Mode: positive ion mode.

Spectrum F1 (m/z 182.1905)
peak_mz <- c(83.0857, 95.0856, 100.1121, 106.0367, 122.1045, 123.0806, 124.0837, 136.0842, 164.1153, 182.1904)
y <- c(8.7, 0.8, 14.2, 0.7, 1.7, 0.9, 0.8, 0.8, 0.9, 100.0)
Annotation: Composition C12H24N+; not identified further. A better scan would help confirm this. tR 6.3 min.
Annotated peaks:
- 182.1904: C12H24N+ (precursor)
- 100.1121: C6H14N+ (loss of C6H10)
- 95.0856: C7H11+ (loss of C5H13N)
- 83.0857: C6H11+ (loss of C6H13N)

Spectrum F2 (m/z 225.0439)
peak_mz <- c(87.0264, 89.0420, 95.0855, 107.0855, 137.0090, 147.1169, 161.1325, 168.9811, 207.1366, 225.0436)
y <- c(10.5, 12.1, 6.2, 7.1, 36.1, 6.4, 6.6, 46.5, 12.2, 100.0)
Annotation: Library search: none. No confident formula. Precursor loses C4H8 to 168.9811. tR 7.2 min.

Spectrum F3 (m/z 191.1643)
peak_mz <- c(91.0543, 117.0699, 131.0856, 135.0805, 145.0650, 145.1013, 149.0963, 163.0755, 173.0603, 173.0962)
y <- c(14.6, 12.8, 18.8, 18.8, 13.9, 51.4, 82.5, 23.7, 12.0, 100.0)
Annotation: Ion C10H23O3+, likely [M+H]+ of C10H22O3; structure open. tR 6.9 min.

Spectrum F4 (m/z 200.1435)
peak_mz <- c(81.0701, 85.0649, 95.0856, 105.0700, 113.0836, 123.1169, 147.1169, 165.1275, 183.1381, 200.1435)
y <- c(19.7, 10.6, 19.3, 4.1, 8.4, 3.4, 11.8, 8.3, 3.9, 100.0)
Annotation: Ion C14H18N+, likely [M+H]+ of C14H17N; structure open. tR 6.4 min.
Annotated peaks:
- 200.1435: C14H18N+ (precursor)
- 147.1169: C11H15+ (loss of C3H3N)
- 123.1169: C9H15+ (loss of C5H3N)
- 105.0700: C8H9+ (loss of C6H9N)
- 95.0856: C7H11+ (loss of C7H7N)
- 81.0701: C6H9+ (loss of C8H9N)

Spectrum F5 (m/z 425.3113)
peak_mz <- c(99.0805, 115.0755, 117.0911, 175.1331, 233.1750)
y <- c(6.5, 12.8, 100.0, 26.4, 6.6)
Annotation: [M+H]+ of C21H44O8; best candidate, uncertain: PPG (7), CC(O)COC(C)COC(C)COC(C)COC(C)COC(C)COC(C)CO. Class: Organooxygen compounds. tR 7.1 min.
Structure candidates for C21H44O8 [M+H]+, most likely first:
- PPG (7), CC(O)COC(C)COC(C)COC(C)COC(C)COC(C)COC(C)CO 0.57
- CC(O)COCC(C)OCC(C)OCC(C)OCC(C)OCC(C)OCC(C)O 0.07
- OCCCOCCCOCCCOCCCOCCCOCCCOCCCO 0.06
- none of these 0.30
Annotated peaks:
- 233.1750: C12H25O4+ (loss of C9H20O4)
- 175.1331: C9H19O3+
- 117.0911: C6H13O2+
- 115.0755: C6H11O2+
- 99.0805: C6H11O+

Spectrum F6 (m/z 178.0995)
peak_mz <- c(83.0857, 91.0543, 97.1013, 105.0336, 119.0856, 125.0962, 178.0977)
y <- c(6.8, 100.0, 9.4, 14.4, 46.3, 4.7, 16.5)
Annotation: Composition C8H17ClNO+; not identified further. A better scan would help confirm this. tR 6.7 min.

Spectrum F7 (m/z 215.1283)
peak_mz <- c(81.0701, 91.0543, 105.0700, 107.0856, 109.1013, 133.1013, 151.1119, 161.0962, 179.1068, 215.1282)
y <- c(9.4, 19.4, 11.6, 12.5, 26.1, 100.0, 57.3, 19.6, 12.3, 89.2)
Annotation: Tentatively the lipid FA 11:2;O2 (C11H18O4, [M+H]+). tR 6.0 min.
Annotated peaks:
- 215.1282: C11H19O4+ (precursor)
- 179.1068: C11H15O2+ (loss of 2 H2O)
- 161.0962: C11H13O+ (loss of 3 H2O)
- 151.1119: C10H15O+ (loss of CH2O2 + H2O)
- 133.1013: C10H13+ (loss of CH6O4)
- 109.1013: C8H13+ (loss of C3H6O4)
- 107.0856: C8H11+ (loss of C3H8O4)
- 105.0700: C8H9+ (loss of C3H10O4)
- 91.0543: C7H7+ (loss of C4H12O4)
- 81.0701: C6H9+ (loss of C5H10O4)

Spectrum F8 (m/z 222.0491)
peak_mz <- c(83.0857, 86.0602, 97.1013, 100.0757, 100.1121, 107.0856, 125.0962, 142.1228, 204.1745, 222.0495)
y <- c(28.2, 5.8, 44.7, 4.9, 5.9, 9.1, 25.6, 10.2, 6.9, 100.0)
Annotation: Ion C8H17BrNO+, likely [M+H]+ of C8H16BrNO; structure open. Class: Fatty Acyls. tR 7.0 min.
Structure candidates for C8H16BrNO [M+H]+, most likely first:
- 8-bromooctanamide, NC(=O)CCCCCCCBr 0.50
- none of these 0.50
Annotated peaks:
- 222.0495: C8H17BrNO+ (precursor)
- 142.1228: C8H16NO+ (loss of HBr)
- 107.0856: C8H11+ (loss of H6BrNO)
- 100.1121: C6H14N+ (loss of C2H3BrO)
- 100.0757: C5H10NO+ (loss of C3H7Br)
- 97.1013: C7H13+ (loss of CH4BrNO)
- 86.0602: C4H8NO+ (loss of C4H9Br)
- 83.0857: C6H11+ (loss of C2H6BrNO)

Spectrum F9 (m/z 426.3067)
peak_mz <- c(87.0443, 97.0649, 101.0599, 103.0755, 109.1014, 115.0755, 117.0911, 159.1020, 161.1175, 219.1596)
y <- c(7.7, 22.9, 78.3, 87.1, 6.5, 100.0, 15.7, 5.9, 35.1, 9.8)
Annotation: Ion C20H44NO8+, likely [M+NH4]+ of C20H40O8; structure open. tR 6.5 min.
Annotated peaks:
- 219.1596: C11H23O4+
- 161.1175: C8H17O3+
- 159.1020: C8H15O3+
- 117.0911: C6H13O2+
- 115.0755: C6H11O2+
- 109.1014: C8H13+
- 103.0755: C5H11O2+
- 101.0599: C5H9O2+
- 97.0649: C6H9O+
- 87.0443: C4H7O2+

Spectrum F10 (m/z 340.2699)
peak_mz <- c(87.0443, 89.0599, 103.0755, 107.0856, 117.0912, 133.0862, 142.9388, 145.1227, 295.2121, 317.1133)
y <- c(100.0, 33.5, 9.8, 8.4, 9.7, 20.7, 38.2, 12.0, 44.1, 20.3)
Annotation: Ion C16H38NO6+, likely [M+NH4]+ of C16H34O6; structure open. A better scan would help confirm this. tR 5.9 min.
Annotated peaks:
- 295.2121: C14H31O6+ (loss of C2H7N)
- 145.1227: C8H17O2+ (loss of C8H21NO4)
- 133.0862: C6H13O3+
- 117.0912: C6H13O2+
- 107.0856: C8H11+
- 103.0755: C5H11O2+
- 89.0599: C4H9O2+
- 87.0443: C4H7O2+

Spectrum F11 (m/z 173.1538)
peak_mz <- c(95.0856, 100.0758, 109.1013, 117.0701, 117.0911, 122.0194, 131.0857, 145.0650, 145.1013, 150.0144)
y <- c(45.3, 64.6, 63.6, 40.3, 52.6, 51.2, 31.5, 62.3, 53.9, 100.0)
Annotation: Ion C10H21O2+, likely [M+H]+ of C10H20O2; structure open. tR 6.9 min.

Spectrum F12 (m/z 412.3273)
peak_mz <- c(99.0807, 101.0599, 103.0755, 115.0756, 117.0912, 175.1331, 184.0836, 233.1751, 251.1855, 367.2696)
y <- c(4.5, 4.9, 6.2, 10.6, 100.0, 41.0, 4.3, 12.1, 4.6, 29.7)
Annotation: Best ion formula, uncertain: C20H46NO7+. tR 6.2 min.
Structure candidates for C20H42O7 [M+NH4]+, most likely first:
- CCOCC(C)OCC(C)OCC(C)OCC(C)OCC(C)OCC(C)O 0.32
- CCOC(C)COC(C)COC(C)COC(C)COC(C)COC(C)CO 0.15
- none of these 0.53
Annotated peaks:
- 367.2696: C18H39O7+ (loss of C2H7N)
- 251.1855: C12H27O5+ (loss of C8H19NO2)
- 175.1331: C9H19O3+
- 117.0912: C6H13O2+
- 115.0756: C6H11O2+
- 103.0755: C5H11O2+
- 101.0599: C5H9O2+
- 99.0807: C6H11O+

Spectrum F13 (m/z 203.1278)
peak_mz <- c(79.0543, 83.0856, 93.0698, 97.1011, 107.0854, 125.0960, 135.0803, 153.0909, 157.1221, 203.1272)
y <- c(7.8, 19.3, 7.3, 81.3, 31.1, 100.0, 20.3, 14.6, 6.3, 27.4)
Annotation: [M+H]+ of C10H18O4; a weak lead is COC(=O)CCCCCCCC(=O)O or something close to it. tR 7.1 min.
Structure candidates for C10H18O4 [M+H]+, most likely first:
- COC(=O)CCCCCCCC(=O)O 0.39
- Sebacic acid, O=C(O)CCCCCCCCC(=O)O 0.09
- none of these 0.52
Annotated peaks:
- 203.1272: C10H19O4+ (precursor)
- 157.1221: C9H17O2+ (loss of CH2O2)
- 153.0909: C9H13O2+ (loss of CH6O2)
- 135.0803: C9H11O+ (loss of CH8O3)
- 125.0960: C8H13O+ (loss of C2H6O3)
- 107.0854: C8H11+ (loss of C2H8O4)
- 97.1011: C7H13+ (loss of C3H6O4)
- 93.0698: C7H9+ (loss of C3H10O4)
- 83.0856: C6H11+ (loss of C4H8O4)
- 79.0543: C6H7+ (loss of C4H12O4)

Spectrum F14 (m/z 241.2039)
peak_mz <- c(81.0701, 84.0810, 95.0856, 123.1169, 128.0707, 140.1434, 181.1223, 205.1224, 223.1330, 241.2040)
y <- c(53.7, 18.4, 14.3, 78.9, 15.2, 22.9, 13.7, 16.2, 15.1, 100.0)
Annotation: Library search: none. No confident formula. Small ions: 140.1434 C9H18N+, 84.0810 C5H10N+. tR 6.2 min.

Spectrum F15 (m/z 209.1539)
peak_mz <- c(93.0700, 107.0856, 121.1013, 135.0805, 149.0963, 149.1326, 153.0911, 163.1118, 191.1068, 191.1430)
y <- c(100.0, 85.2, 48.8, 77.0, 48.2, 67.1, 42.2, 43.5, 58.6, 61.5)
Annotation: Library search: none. No confident formula. Precursor loses H2O to 191.1430, C2H6O to 163.1118, C4H8 to 153.0911, C2H4O2 to 149.1326. Small ions: 163.1118 C11H15O+, 153.0911 C9H13O2+, 149.1326 C11H17+, 149.0963 C10H13O+, 135.0805 C9H11O+, 107.0856 C8H11+, 93.0700 C7H9+. tR 6.8 min.

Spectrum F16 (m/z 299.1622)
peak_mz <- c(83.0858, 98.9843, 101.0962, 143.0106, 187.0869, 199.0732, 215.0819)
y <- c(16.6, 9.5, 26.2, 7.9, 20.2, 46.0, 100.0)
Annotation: Best ion formula, uncertain: C12H28O6P+. tR 6.1 min.

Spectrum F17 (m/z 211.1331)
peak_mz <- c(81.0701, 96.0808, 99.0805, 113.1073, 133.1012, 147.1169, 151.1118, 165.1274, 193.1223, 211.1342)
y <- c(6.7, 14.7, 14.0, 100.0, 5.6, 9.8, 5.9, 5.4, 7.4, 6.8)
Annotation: Composition C12H19O3+; not identified further. Much of the strong signal is not assigned to this ion. tR 6.9 min.

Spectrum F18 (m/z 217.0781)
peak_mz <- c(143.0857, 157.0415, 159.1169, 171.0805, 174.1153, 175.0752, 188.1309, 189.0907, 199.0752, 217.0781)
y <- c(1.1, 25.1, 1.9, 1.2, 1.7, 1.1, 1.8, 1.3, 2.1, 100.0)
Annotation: Best ion formula, uncertain: C13H14OP+. The call may need more than this one scan. tR 6.1 min.

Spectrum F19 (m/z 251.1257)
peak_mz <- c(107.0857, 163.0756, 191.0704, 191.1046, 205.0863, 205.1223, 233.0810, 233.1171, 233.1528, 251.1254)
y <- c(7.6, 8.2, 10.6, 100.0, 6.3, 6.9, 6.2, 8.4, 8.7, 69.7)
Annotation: Ion C12H20NaO4+, likely [M+Na]+ of C12H20O4; structure open. tR 5.9 min.
Annotated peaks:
- 251.1254: C12H20NaO4+ (precursor)
- 191.1046: C10H16NaO2+ (loss of C2H4O2)
- 163.0756: C10H11O2+ (loss of C2H9NaO2)
- 107.0857: C8H11+ (loss of C4H9NaO4)

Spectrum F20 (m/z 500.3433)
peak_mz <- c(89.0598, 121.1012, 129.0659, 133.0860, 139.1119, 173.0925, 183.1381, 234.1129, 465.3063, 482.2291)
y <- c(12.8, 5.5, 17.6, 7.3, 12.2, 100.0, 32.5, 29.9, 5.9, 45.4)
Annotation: Composition C23H50NO10+; not identified further. A better scan would help confirm this. Much of the strong signal is not assigned to this ion. tR 7.0 min.

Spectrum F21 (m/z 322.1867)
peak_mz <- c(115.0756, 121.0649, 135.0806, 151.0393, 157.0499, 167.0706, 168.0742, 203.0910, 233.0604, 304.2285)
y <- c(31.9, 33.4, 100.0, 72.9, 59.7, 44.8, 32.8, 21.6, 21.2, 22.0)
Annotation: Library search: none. No confident formula. Small ions: 121.0649 C8H9O+, 115.0756 C6H11O2+. tR 6.8 min.

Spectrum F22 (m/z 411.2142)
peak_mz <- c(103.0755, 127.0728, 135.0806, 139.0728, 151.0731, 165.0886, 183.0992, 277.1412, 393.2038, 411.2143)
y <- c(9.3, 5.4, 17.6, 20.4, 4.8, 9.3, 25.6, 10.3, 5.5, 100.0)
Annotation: Ion C21H27N6O3+, likely [M+H]+ of C21H26N6O3; structure open. Class: Benzene and substituted derivatives. tR 6.5 min.
Structure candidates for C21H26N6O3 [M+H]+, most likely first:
- CC(C)(c1ccc(O)cc1)c1ccc(OCC(O)CNc2nc(N)nc(N)n2)cc1 (in silico) 0.21
- none of these 0.79
Annotated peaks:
- 411.2143: C21H27N6O3+ (precursor)
- 393.2038: C21H25N6O2+ (loss of H2O)
- 277.1412: C12H17N6O2+ (loss of C9H10O)
- 183.0992: C6H11N6O+
- 165.0886: C6H9N6+
- 135.0806: C9H11O+
- 103.0755: C5H11O2+

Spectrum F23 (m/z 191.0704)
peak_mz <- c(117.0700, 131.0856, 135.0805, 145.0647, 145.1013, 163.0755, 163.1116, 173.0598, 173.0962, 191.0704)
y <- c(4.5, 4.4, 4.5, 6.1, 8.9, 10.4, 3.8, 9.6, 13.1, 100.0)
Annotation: Best ion formula, uncertain: C11H11O3+. tR 6.2 min.
Annotated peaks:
- 191.0704: C11H11O3+ (precursor)
- 173.0598: C11H9O2+ (loss of H2O)
- 163.0755: C10H11O2+ (loss of CO)
- 145.0647: C10H9O+ (loss of CH2O2)
- 135.0805: C9H11O+ (loss of C2O2)
- 117.0700: C9H9+ (loss of C2H2O3)

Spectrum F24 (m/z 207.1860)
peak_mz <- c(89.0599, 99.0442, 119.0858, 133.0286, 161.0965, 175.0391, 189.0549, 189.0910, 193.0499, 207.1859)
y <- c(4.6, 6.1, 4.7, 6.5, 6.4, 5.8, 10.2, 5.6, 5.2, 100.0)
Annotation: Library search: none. No confident formula. Small ions: 119.0858 C9H11+. tR 6.0 min.

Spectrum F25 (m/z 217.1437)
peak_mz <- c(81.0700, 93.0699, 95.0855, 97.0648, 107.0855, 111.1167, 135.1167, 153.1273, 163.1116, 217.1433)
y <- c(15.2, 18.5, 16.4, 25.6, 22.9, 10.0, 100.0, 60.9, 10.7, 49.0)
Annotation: [M+H]+ of C11H20O4, probably Undecanedioic acid, O=C(O)CCCCCCCCCC(=O)O. Class: Fatty Acyls. tR 7.1 min.
Structure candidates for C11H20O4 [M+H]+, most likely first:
- Undecanedioic acid, O=C(O)CCCCCCCCCC(=O)O 0.76
- none of these 0.24
Annotated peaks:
- 217.1433: C11H21O4+ (precursor)
- 163.1116: C11H15O+ (loss of 3 H2O)
- 153.1273: C10H17O+ (loss of CH2O2 + H2O)
- 135.1167: C10H15+ (loss of CH6O4)
- 111.1167: C8H15+ (loss of C3H6O4)
- 107.0855: C8H11+ (loss of C3H10O4)
- 97.0648: C6H9O+ (loss of C5H12O3)
- 95.0855: C7H11+ (loss of C4H10O4)
- 93.0699: C7H9+ (loss of C4H12O4)
- 81.0700: C6H9+ (loss of C5H12O4)

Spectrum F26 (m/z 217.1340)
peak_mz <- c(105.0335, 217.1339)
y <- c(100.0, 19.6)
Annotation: Ion C13H17N2O+, likely [M+H]+ of C13H16N2O; structure open. Class: Benzene and substituted derivatives. tR 6.2 min.
Structure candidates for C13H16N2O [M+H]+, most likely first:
- N-(3,4,5,6-tetrahydro-2H-azepin-7-yl)benzamide, O=C(NC1=NCCCCC1)c1ccccc1 0.19
- N-(1-methylpiperidin-2-ylidene)benzamide, CN1CCCCC1=NC(=O)c1ccccc1 0.04
- none of these 0.77
Annotated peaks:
- 217.1339: C13H17N2O+ (precursor)
- 105.0335: C7H5O+ (loss of C6H12N2)

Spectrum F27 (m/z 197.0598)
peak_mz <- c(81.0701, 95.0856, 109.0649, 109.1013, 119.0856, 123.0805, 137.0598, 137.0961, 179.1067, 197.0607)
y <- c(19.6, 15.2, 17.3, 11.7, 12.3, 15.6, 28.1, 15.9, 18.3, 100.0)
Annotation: Best ion formula, uncertain: C13H9O2+. tR 7.0 min.

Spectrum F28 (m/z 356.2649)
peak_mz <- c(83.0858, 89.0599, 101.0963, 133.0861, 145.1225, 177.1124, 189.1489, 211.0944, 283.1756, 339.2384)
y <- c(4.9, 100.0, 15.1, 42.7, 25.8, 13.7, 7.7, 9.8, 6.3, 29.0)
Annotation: [M+NH4]+ of C16H34O7; best candidate, uncertain: CCCCOCCOCCOCCOCCOCCOCCO. Class: Organooxygen compounds. tR 6.1 min.
Structure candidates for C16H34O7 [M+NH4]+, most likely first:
- CCCCOCCOCCOCCOCCOCCOCCO 0.69
- CC(C)COCCOCCOCCOCCOCCOCCO 0.03
- none of these 0.28
Annotated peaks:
- 339.2384: C16H35O7+ (loss of NH3)
- 283.1756: C12H27O7+ (loss of C4H11N)
- 189.1489: C10H21O3+ (loss of C6H17NO4)
- 177.1124: C8H17O4+ (loss of C8H21NO3)
- 145.1225: C8H17O2+
- 133.0861: C6H13O3+
- 101.0963: C6H13O+
- 89.0599: C4H9O2+
- 83.0858: C6H11+

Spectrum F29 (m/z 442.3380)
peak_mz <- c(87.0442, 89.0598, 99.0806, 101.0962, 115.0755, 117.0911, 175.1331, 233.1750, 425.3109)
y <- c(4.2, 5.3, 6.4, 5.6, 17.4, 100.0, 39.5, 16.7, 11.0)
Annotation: [M+NH4]+ of C21H44O8; best candidate, uncertain: PPG (7), CC(O)COC(C)COC(C)COC(C)COC(C)COC(C)COC(C)CO. Class: Organooxygen compounds. tR 7.1 min.
Structure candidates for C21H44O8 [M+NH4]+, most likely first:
- PPG (7), CC(O)COC(C)COC(C)COC(C)COC(C)COC(C)COC(C)CO 0.66
- CC(O)COCC(C)OCC(C)OCC(C)OCC(C)OCC(C)OCC(C)O 0.04
- none of these 0.30
Annotated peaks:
- 425.3109: C21H45O8+ (loss of NH3)
- 233.1750: C12H25O4+
- 175.1331: C9H19O3+
- 117.0911: C6H13O2+
- 115.0755: C6H11O2+
- 101.0962: C6H13O+
- 99.0806: C6H11O+
- 89.0598: C4H9O2+
- 87.0442: C4H7O2+

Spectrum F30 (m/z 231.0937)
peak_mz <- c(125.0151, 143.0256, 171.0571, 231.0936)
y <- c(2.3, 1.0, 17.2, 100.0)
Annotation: Best ion formula, uncertain: C14H16OP+. tR 6.7 min.

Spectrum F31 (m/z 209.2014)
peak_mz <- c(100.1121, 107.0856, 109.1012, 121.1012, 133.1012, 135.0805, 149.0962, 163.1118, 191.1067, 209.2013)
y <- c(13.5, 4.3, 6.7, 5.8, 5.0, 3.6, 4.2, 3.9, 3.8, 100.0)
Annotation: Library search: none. Candidate ion formulas, none certain: C13H25N2+ (score 0.14, explains 44%). Small ions: 109.1012 C8H13+, 107.0856 C8H11+, 100.1121 C6H14N+. tR 6.3 min.

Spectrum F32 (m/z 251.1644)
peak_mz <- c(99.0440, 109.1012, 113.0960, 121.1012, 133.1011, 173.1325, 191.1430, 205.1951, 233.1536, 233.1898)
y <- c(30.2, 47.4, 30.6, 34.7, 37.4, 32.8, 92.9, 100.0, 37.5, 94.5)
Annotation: Ion C15H23O3+, likely [M+H]+ of C15H22O3; structure open. tR 7.1 min.
Annotated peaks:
- 233.1536: C15H21O2+ (loss of H2O)
- 191.1430: C13H19O+ (loss of C2H4O2)
- 173.1325: C13H17+ (loss of C2H6O3)
- 133.1011: C10H13+ (loss of C5H10O3)
- 113.0960: C7H13O+ (loss of C8H10O2)
- 109.1012: C8H13+ (loss of C7H10O3)
- 99.0440: C5H7O2+ (loss of C10H16O)

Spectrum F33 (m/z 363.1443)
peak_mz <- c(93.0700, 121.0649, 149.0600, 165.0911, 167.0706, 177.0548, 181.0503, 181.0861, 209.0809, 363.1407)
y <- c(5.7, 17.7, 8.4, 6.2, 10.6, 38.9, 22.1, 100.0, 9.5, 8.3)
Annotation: [M+H]+ of C19H22O7; best candidate, uncertain: 1,2-bis(4-hydroxy-3,5-dimethoxyphenyl)propan-1-one, COc1cc(C(=O)C(C)c2cc(OC)c(O)c(OC)c2)cc(OC)c1O. Class: Stilbenes. tR 7.0 min.
Structure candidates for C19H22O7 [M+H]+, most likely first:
- 1,2-bis(4-hydroxy-3,5-dimethoxyphenyl)propan-1-one, COc1cc(C(=O)C(C)c2cc(OC)c(O)c(OC)c2)cc(OC)c1O 0.60
- none of these 0.40
Annotated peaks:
- 363.1407: C19H23O7+ (precursor)
- 209.0809: C11H13O4+ (loss of C8H10O3)
- 181.0861: C10H13O3+ (loss of C9H10O4)
- 181.0503: C9H9O4+ (loss of C10H14O3)
- 177.0548: C10H9O3+ (loss of C9H14O4)
- 167.0706: C9H11O3+ (loss of C10H12O4)
- 165.0911: C10H13O2+ (loss of C9H10O5)
- 149.0600: C9H9O2+
- 121.0649: C8H9O+
- 93.0700: C7H9+

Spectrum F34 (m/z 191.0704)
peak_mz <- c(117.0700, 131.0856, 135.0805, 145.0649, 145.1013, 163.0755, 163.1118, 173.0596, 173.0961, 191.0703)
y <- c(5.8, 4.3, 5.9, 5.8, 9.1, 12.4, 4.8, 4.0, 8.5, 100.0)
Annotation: Best ion formula, uncertain: C11H11O3+. tR 6.6 min.
Annotated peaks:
- 191.0703: C11H11O3+ (precursor)
- 173.0596: C11H9O2+ (loss of H2O)
- 163.0755: C10H11O2+ (loss of CO)
- 145.0649: C10H9O+ (loss of CH2O2)
- 135.0805: C9H11O+ (loss of C2O2)
- 117.0700: C9H9+ (loss of C2H2O3)

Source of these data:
Source given for the study: environmental samples
Acquired on: Q Exactive
Study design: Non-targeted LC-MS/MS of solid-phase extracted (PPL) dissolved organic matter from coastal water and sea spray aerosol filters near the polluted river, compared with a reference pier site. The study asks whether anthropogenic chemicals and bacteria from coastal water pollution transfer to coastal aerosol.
This injection: material: aerosol filter extract
Dataset: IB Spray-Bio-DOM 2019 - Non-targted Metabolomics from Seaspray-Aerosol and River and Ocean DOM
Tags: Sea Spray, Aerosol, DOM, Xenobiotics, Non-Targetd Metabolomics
